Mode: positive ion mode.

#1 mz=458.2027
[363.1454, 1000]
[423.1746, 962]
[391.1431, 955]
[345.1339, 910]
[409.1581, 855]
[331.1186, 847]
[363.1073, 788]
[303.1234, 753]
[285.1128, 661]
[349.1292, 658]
Ion formula C21H32NO10+; adduct and structure open. RT 5.6 min.

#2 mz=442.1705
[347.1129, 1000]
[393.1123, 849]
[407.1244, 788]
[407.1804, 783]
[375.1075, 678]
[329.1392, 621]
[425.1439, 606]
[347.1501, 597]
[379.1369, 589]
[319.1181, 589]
Best ion formula, uncertain: C20H28NO10+. This ion alone may not settle the call. Estimated probability 0.88. RT 5.6 min.
Annotated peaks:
  319.1181 = C17H19O6+
  329.1392 = C19H21O5+
  347.1129 = C18H19O7+ loss of C2H9NO3
  347.1501 = C19H23O6+ loss of CH5NO4
  375.1075 = C19H19O8+ loss of CH9NO2
  425.1439 = C20H25O10+ loss of NH3

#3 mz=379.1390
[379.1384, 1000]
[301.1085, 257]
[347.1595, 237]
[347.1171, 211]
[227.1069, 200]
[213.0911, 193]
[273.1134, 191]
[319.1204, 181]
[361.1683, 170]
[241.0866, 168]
C19H23O8+; most likely C19H22O8 as [M+H]+. No structure assigned. Estimated probability 0.71. RT 5.6 min.
Annotated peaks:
  213.0911 = C14H13O2+
  227.1069 = C15H15O2+
  241.0866 = C15H13O3+
  273.1134 = C16H17O4+
  301.1085 = C17H17O5+ loss of C2H6O3
  379.1384 = C19H23O8+ precursor

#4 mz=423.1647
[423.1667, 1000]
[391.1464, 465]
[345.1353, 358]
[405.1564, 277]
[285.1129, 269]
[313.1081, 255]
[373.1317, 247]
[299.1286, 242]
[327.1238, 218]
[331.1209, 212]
C21H27O9+; most likely C21H26O9 as [M+H]+. No structure assigned. Estimated probability 0.85. RT 5.6 min.
Annotated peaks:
  285.1129 = C17H17O4+
  299.1286 = C18H19O4+
  313.1081 = C18H17O5+
  327.1238 = C19H19O5+ loss of C2H8O4
  405.1564 = C21H25O8+ loss of H2O
  423.1667 = C21H27O9+ precursor

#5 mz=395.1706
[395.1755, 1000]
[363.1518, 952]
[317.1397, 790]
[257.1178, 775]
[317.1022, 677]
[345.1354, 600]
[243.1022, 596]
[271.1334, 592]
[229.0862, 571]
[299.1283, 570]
C20H27O8+; most likely C20H26O8 as [M+H]+. No structure assigned. Estimated probability 0.96. RT 5.7 min.
Annotated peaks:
  229.0862 = C14H13O3+
  243.1022 = C15H15O3+
  257.1178 = C16H17O3+
  271.1334 = C17H19O3+
  299.1283 = C18H19O4+ loss of C2H8O4
  317.1022 = C17H17O6+ loss of C3H10O2
  317.1397 = C18H21O5+ loss of C2H6O3

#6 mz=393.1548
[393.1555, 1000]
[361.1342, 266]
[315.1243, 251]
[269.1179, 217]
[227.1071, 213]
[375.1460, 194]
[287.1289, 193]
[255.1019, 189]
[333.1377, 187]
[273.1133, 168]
C20H25O8+; most likely C20H24O8 as [M+H]+. No structure assigned. Estimated probability 0.83. RT 5.7 min.
Annotated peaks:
  227.1071 = C15H15O2+
  255.1019 = C16H15O3+
  269.1179 = C17H17O3+
  273.1133 = C16H17O4+
  287.1289 = C17H19O4+
  315.1243 = C18H19O5+ loss of C2H6O3
  393.1555 = C20H25O8+ precursor

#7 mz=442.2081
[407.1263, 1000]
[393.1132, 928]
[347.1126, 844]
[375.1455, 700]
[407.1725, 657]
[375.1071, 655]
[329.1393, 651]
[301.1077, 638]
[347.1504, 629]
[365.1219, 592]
C21H32NO9+; most likely C21H28O9 as [M+NH4]+. No structure assigned. RT 5.7 min.

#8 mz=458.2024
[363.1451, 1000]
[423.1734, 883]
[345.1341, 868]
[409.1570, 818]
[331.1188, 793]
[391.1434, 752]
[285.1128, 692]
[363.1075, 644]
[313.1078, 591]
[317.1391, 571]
Ion formula C21H32NO10+; adduct and structure open. This scan alone may not settle the call. RT 5.7 min.

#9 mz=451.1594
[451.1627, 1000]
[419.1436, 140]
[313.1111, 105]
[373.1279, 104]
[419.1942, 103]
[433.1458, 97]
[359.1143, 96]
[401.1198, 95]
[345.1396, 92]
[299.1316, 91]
Ion formula C22H27O10+; adduct and structure open. May be an in-source fragment. RT 5.7 min.

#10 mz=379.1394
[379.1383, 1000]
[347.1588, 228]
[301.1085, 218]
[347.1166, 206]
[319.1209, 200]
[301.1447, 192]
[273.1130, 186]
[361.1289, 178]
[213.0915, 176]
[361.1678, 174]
C19H23O8+; most likely C19H22O8 as [M+H]+. No structure assigned. Estimated probability 0.71. RT 5.7 min.
Annotated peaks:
  213.0915 = C14H13O2+
  273.1130 = C16H17O4+
  301.1085 = C17H17O5+ loss of C2H6O3
  301.1447 = C18H21O4+ loss of CH2O4
  361.1289 = C19H21O7+ loss of H2O
  379.1383 = C19H23O8+ precursor

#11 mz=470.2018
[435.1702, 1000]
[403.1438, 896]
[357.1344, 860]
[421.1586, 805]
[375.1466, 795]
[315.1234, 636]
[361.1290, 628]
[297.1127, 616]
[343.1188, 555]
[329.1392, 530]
Ion formula C22H32NO10+; adduct and structure open. RT 5.7 min.

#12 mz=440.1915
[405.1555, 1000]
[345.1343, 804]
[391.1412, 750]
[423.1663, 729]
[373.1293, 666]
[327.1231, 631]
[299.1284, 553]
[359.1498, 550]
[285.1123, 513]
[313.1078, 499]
Ion formula C21H30NO9+; adduct and structure open. This scan alone may not settle the call. Estimated probability 0.97. RT 5.7 min.
Annotated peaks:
  299.1284 = C18H19O4+
  313.1078 = C18H17O5+
  327.1231 = C19H19O5+
  345.1343 = C19H21O6+ loss of C2H9NO3
  359.1498 = C20H23O6+ loss of CH7NO3
  373.1293 = C20H21O7+ loss of CH9NO2
  405.1555 = C21H25O8+ loss of H2O + NH3
  423.1663 = C21H27O9+ loss of NH3

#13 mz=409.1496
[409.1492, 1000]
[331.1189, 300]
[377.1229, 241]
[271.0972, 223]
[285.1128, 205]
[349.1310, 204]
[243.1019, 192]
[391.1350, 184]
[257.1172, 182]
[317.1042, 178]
C20H25O9+; most likely C20H24O9 as [M+H]+. No structure assigned. Estimated probability 0.88. RT 5.8 min.
Annotated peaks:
  243.1019 = C15H15O3+
  257.1172 = C16H17O3+
  271.0972 = C16H15O4+
  285.1128 = C17H17O4+
  331.1189 = C18H19O6+ loss of C2H6O3
  377.1229 = C19H21O8+ loss of CH4O
  409.1492 = C20H25O9+ precursor

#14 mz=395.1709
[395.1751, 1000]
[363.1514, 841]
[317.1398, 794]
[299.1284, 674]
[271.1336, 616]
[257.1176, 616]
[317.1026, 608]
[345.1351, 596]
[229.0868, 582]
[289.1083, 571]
C20H27O8+; most likely C20H26O8 as [M+H]+. No structure assigned. Estimated probability 0.93. RT 5.8 min.
Annotated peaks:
  229.0868 = C14H13O3+
  257.1176 = C16H17O3+
  271.1336 = C17H19O3+
  289.1083 = C16H17O5+
  299.1284 = C18H19O4+ loss of C2H8O4
  317.1026 = C17H17O6+ loss of C3H10O2
  317.1398 = C18H21O5+ loss of C2H6O3
  345.1351 = C19H21O6+ loss of CH6O2
  395.1751 = C20H27O8+ precursor

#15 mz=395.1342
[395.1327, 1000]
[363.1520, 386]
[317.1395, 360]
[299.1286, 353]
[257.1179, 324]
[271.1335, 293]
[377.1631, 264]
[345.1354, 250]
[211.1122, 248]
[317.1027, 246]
C19H23O9+; most likely C19H22O9 as [M+H]+. No structure assigned. Estimated probability 0.84. RT 5.8 min.
Annotated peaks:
  211.1122 = C15H15O+
  257.1179 = C16H17O3+
  271.1335 = C17H19O3+
  299.1286 = C18H19O4+ loss of CH4O5
  317.1027 = C17H17O6+ loss of C2H6O3
  317.1395 = C18H21O5+ loss of CH2O4
  395.1327 = C19H23O9+ precursor

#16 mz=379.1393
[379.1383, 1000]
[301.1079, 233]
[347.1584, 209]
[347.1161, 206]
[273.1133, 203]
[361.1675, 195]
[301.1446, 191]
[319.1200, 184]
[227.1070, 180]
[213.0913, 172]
Ion formula C19H23O8+; adduct and structure open. This scan alone may not settle the call. Estimated probability 0.98. RT 5.8 min.
Annotated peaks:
  213.0913 = C14H13O2+
  227.1070 = C15H15O2+
  273.1133 = C16H17O4+
  301.1079 = C17H17O5+ loss of C2H6O3
  301.1446 = C18H21O4+ loss of CH2O4
  379.1383 = C19H23O8+ precursor

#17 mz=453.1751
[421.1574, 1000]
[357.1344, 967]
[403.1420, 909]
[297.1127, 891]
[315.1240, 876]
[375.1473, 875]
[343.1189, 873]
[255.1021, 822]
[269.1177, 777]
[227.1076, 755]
C22H29O10+; most likely C22H28O10 as [M+H]+. No structure assigned. This scan alone may not settle the call. Estimated probability 0.79. RT 5.8 min.
Annotated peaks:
  227.1076 = C15H15O2+
  255.1021 = C16H15O3+
  269.1177 = C17H17O3+
  315.1240 = C18H19O5+
  343.1189 = C19H19O6+
  357.1344 = C20H21O6+ loss of C2H8O4

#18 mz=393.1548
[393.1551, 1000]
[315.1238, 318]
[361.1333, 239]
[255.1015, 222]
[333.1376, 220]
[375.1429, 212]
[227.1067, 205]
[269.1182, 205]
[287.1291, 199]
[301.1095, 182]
C20H25O8+; most likely C20H24O8 as [M+H]+. No structure assigned. Estimated probability 0.83. RT 5.8 min.
Annotated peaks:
  227.1067 = C15H15O2+
  255.1015 = C16H15O3+
  269.1182 = C17H17O3+
  287.1291 = C17H19O4+
  315.1238 = C18H19O5+ loss of C2H6O3
  393.1551 = C20H25O8+ precursor

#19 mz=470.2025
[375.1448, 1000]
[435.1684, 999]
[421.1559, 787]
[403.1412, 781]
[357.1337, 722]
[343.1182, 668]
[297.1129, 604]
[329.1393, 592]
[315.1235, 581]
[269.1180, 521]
Ion formula C22H32NO10+; adduct and structure open. RT 5.9 min.

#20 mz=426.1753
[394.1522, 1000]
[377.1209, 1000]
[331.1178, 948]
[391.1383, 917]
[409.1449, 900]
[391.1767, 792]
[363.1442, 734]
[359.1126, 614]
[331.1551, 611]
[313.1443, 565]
Ion formula C20H28NO9+; adduct and structure open. Estimated probability 0.98. RT 5.9 min.
Annotated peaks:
  313.1443 = C19H21O4+
  331.1178 = C18H19O6+ loss of C2H9NO3
  331.1551 = C19H23O5+ loss of CH5NO4
  359.1126 = C19H19O7+ loss of CH9NO2
  363.1442 = C19H23O7+ loss of CH5NO2
  391.1383 = C20H23O8+ loss of H2O + NH3

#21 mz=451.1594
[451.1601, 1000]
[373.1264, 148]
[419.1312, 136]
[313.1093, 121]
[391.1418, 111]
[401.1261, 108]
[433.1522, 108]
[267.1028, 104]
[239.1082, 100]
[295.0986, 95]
Ion formula C22H27O10+; adduct and structure open. May be an in-source fragment. RT 5.9 min.

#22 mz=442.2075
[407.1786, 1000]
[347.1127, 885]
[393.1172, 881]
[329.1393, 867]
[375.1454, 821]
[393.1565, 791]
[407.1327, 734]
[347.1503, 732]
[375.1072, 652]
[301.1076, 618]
Ion formula C21H32NO9+; adduct and structure open. This scan alone may not settle the call. Estimated probability 0.98. RT 5.9 min.
Annotated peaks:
  329.1393 = C19H21O5+
  347.1127 = C18H19O7+ loss of C3H13NO2
  347.1503 = C19H23O6+ loss of C2H9NO3
  375.1454 = C20H23O7+ loss of CH9NO2
  393.1565 = C20H25O8+ loss of CH7NO

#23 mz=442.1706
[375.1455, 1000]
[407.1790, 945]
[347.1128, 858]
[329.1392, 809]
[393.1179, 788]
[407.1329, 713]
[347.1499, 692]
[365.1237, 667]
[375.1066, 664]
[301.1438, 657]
C20H28NO10+; most likely C20H24O10 as [M+NH4]+. No structure assigned. Estimated probability 0.94. RT 5.9 min.
Annotated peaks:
  301.1438 = C18H21O4+
  329.1392 = C19H21O5+
  347.1128 = C18H19O7+ loss of C2H9NO3
  347.1499 = C19H23O6+ loss of CH5NO4
  365.1237 = C18H21O8+ loss of C2H7NO2
  375.1066 = C19H19O8+ loss of CH9NO2
  393.1179 = C19H21O9+ loss of CH7NO
  407.1329 = C20H23O9+ loss of H2O + NH3

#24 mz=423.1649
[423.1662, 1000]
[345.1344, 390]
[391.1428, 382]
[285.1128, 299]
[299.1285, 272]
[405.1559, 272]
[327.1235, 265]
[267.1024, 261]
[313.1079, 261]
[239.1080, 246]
C21H27O9+; most likely C21H26O9 as [M+H]+. No structure assigned. Estimated probability 0.87. RT 6.0 min.
Annotated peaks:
  239.1080 = C16H15O2+
  285.1128 = C17H17O4+
  299.1285 = C18H19O4+
  313.1079 = C18H17O5+
  327.1235 = C19H19O5+ loss of C2H8O4
  345.1344 = C19H21O6+ loss of C2H6O3
  405.1559 = C21H25O8+ loss of H2O
  423.1662 = C21H27O9+ precursor

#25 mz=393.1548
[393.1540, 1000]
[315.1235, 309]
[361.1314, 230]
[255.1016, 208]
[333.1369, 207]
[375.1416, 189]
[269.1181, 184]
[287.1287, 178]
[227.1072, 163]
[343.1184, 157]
C20H25O8+; most likely C20H24O8 as [M+H]+. No structure assigned. Estimated probability 0.86. RT 6.0 min.
Annotated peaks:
  227.1072 = C15H15O2+
  255.1016 = C16H15O3+
  269.1181 = C17H17O3+
  287.1287 = C17H19O4+
  315.1235 = C18H19O5+ loss of C2H6O3
  343.1184 = C19H19O6+ loss of CH6O2
  393.1540 = C20H25O8+ precursor

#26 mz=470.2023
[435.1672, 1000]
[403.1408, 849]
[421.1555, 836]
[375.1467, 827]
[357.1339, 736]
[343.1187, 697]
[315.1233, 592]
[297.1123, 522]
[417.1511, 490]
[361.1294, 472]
Ion formula C22H32NO10+; adduct and structure open. RT 6.0 min.

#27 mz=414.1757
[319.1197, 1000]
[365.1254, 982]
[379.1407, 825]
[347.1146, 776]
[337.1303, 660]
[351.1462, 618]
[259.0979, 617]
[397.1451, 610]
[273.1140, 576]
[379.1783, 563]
Ion formula C19H28NO9+; adduct and structure open. RT 6.0 min.

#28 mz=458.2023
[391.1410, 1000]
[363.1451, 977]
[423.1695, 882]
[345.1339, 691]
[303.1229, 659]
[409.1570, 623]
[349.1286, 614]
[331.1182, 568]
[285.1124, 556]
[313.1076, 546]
Ion formula C21H32NO10+; adduct and structure open. RT 6.0 min.

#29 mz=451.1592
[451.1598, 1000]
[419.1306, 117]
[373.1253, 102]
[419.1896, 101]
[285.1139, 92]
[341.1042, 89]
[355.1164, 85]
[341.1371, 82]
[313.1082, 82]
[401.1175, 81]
Ion formula C22H27O10+; adduct and structure open. May be an in-source fragment. Estimated probability 0.93. RT 6.0 min.
Annotated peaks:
  313.1082 = C18H17O5+
  451.1598 = C22H27O10+ precursor

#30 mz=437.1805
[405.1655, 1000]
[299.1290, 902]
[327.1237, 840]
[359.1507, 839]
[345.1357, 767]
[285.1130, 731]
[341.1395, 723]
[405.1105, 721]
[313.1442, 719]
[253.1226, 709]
Ion formula C22H29O9+; adduct and structure open. Estimated probability 0.97. RT 6.0 min.
Annotated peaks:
  253.1226 = C17H17O2+
  285.1130 = C17H17O4+
  299.1290 = C18H19O4+
  313.1442 = C19H21O4+
  327.1237 = C19H19O5+
  341.1395 = C20H21O5+ loss of C2H8O4
  359.1507 = C20H23O6+ loss of C2H6O3

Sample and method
Source given for the study: environmental samples
Instrument: Q Exactive
Preparation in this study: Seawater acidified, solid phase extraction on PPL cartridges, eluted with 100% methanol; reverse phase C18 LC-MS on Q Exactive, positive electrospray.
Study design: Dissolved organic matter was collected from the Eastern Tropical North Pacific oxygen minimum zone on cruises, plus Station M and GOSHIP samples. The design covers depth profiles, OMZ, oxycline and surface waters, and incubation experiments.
Extract: solid phase extraction (PPL), methanol
Method: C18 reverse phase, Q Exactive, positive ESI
Setting: Station M
Material: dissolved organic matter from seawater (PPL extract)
Dataset: Lab ETNP 2017 and 2018
Keywords: DOM, marine metabolomes
Repository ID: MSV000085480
